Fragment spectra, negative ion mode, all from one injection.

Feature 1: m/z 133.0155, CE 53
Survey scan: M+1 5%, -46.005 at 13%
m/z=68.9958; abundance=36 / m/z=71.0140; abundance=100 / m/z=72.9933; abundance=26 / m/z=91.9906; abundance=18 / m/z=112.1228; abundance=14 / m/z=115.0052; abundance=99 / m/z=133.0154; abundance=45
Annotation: Ion formula probably C5HN4O-. This scan alone may not settle the call. Retention time: 10.9 min.

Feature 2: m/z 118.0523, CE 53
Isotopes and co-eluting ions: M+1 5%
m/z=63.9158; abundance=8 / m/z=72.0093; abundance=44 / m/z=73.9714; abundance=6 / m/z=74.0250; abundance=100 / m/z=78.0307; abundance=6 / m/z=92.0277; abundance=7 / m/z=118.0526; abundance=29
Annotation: By mass alone: 74.0250 C2H4NO2-, 72.0093 C2H2NO2-. Retention time: 11.1 min.

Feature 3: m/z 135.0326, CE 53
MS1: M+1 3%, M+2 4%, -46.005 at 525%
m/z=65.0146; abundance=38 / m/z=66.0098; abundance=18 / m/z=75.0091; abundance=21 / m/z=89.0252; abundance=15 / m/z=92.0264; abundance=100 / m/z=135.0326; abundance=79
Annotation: Losses from the precursor: HNCO to 92.0264. Retention time: 10.7 min.

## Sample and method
Sample origin: Mus musculus
Instrument: Thermo Q Exactive Orbitrap
Sample: time: 4 h after injection; treatment: vehicle (saline); material: duodenum intestinal content; sample source: Intestinal content; treatment group: Vehicle; chromatography: HILIC; Merck SeQuant ZIC-HILIC (150 x 2.1 mm, 5 µm)
Data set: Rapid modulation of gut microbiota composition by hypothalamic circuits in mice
